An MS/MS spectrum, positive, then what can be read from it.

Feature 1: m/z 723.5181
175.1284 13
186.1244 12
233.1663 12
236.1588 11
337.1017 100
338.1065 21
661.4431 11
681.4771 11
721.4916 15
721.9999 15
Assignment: Formula: undetermined. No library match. RT = 528 s

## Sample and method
Sample origin: Mus musculus
Acquired on: maXis
This injection: material: feces; strain: C57BL/6NHsd
Study: Letrozole Treated Mice Fecal Metabolome
